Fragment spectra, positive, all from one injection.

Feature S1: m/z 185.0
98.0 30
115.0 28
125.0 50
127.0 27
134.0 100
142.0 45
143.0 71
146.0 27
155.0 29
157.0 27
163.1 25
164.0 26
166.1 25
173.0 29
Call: Reads as inorganic or metal-containing ion. Estimated probability 0.65. Elutes at 13.8 min.

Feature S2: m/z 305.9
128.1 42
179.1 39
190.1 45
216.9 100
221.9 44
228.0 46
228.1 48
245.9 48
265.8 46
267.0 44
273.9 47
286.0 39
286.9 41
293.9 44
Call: Reads as inorganic or metal-containing ion. Estimated probability 0.65. Elutes at 15.0 min.

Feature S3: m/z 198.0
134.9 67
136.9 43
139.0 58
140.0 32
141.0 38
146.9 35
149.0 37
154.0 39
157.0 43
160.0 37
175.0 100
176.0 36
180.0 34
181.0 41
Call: Reads as inorganic or metal-containing ion. Estimated probability 0.65. Elutes at 12.6 min.

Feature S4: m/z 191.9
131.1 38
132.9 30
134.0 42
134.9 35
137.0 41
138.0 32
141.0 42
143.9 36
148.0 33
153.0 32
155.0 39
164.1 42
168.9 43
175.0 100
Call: Reads as inorganic or metal-containing ion. Estimated probability 0.65. Elutes at 13.0 min.

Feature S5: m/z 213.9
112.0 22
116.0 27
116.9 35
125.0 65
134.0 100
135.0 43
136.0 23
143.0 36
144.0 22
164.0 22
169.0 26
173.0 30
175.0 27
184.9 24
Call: Reads as inorganic or metal-containing ion. Estimated probability 0.65. Elutes at 13.3 min.

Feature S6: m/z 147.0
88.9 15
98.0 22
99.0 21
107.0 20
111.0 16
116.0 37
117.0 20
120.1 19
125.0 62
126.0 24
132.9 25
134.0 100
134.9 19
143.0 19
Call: Reads as inorganic or metal-containing ion. Estimated probability 0.65. Elutes at 13.0 min.

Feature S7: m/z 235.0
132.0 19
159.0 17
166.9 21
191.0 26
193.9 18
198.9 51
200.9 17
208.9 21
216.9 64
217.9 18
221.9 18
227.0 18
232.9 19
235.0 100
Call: Reads as inorganic or metal-containing ion. Estimated probability 0.65. Elutes at 13.9 min.

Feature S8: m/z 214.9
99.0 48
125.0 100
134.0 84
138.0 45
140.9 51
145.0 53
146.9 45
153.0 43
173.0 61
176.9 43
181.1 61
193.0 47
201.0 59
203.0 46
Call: Reads as inorganic or metal-containing ion. Estimated probability 0.65. Elutes at 14.7 min.

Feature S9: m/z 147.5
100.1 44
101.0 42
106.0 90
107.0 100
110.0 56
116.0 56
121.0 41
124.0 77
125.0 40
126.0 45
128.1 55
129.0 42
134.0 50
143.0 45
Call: Reads as inorganic or metal-containing ion. Estimated probability 0.65. Elutes at 14.5 min.

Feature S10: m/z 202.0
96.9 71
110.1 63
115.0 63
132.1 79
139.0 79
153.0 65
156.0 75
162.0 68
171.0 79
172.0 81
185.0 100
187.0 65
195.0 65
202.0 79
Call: Reads as inorganic or metal-containing ion. Estimated probability 0.65. Elutes at 14.7 min.

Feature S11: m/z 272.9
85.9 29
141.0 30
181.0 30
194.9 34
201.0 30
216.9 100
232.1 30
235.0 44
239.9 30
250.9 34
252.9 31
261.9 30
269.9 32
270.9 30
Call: Reads as inorganic or metal-containing ion. Estimated probability 0.65. Elutes at 12.6 min.

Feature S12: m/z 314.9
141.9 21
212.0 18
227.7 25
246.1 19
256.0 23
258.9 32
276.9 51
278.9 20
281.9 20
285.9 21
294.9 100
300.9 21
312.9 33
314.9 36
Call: Reads as inorganic or metal-containing ion. Estimated probability 0.65. Elutes at 12.1 min.

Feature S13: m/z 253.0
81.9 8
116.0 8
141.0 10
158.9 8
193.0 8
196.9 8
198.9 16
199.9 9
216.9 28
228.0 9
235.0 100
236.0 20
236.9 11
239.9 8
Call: Reads as inorganic or metal-containing ion. Estimated probability 0.65. Elutes at 12.3 min.

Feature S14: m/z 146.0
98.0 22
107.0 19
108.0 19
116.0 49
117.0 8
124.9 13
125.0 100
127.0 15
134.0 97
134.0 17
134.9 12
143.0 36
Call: Reads as inorganic or metal-containing ion. Estimated probability 0.80. Elutes at 12.5 min.

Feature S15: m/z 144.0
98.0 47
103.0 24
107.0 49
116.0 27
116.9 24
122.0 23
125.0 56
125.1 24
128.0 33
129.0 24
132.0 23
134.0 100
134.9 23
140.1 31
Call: Reads as inorganic or metal-containing ion. Estimated probability 0.65. Elutes at 14.7 min.

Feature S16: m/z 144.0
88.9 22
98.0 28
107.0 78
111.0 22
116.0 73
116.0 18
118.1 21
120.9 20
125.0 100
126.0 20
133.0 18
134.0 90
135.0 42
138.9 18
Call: Reads as inorganic or metal-containing ion. Estimated probability 0.65. Elutes at 12.6 min.

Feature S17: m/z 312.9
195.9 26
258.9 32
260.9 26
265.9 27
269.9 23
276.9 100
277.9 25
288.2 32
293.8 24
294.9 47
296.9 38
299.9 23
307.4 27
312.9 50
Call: Reads as inorganic or metal-containing ion. Estimated probability 0.65. Elutes at 12.1 min.

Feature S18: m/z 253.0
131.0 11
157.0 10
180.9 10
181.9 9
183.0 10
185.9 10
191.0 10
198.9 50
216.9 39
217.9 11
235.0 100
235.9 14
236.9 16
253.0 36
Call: Reads as inorganic or metal-containing ion. Estimated probability 0.65. Elutes at 13.3 min.

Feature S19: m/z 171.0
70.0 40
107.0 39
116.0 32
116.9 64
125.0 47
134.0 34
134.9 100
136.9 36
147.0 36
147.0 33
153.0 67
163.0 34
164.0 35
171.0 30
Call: Reads as inorganic or metal-containing ion. Estimated probability 0.65. Elutes at 12.5 min.

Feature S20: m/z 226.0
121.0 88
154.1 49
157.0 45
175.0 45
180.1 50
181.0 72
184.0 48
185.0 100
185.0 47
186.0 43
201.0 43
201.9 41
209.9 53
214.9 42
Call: Reads as inorganic or metal-containing ion. Estimated probability 0.65. Elutes at 13.3 min.

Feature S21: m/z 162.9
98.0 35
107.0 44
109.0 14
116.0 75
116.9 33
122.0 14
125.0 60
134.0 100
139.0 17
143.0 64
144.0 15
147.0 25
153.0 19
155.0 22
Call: Reads as inorganic or metal-containing ion. Estimated probability 0.65. Elutes at 12.9 min.

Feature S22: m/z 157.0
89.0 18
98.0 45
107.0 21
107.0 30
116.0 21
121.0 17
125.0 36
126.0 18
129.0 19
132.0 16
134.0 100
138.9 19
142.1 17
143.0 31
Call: Reads as inorganic or metal-containing ion. Estimated probability 0.65. Elutes at 13.4 min.

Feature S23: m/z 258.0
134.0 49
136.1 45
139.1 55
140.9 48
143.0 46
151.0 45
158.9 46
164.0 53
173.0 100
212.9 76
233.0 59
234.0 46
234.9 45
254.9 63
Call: Reads as inorganic or metal-containing ion. Estimated probability 0.65. Elutes at 12.6 min.

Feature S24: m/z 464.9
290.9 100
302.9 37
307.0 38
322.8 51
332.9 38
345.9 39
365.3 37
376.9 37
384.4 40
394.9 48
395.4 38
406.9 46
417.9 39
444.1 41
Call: Reads as inorganic or metal-containing ion. Estimated probability 0.65. Elutes at 12.8 min.

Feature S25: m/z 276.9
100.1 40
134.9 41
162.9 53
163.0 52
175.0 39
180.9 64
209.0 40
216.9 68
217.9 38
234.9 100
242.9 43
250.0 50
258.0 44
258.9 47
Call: Reads as inorganic or metal-containing ion. Estimated probability 0.65. Elutes at 12.4 min.

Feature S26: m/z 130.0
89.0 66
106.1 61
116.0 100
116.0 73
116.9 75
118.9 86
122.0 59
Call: Reads as inorganic or metal-containing ion. Estimated probability 0.65. Elutes at 14.1 min.

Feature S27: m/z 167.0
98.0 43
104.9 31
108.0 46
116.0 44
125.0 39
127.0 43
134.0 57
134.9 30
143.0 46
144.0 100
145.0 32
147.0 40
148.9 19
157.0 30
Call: Reads as inorganic or metal-containing ion. Estimated probability 0.65. Elutes at 12.7 min.

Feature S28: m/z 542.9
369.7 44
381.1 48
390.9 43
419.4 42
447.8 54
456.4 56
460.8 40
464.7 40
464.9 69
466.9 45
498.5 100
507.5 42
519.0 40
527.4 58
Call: Reads as inorganic or metal-containing ion. Estimated probability 0.65. Elutes at 12.0 min.

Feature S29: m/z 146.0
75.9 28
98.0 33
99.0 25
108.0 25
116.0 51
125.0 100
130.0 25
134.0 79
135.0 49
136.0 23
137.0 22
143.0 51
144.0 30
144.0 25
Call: Reads as inorganic or metal-containing ion. Estimated probability 0.65. Elutes at 12.0 min.

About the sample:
Source: Mus musculus
MS platform: maXis
Material: serum
Title: Autism MIA mouse model 20140808
Repository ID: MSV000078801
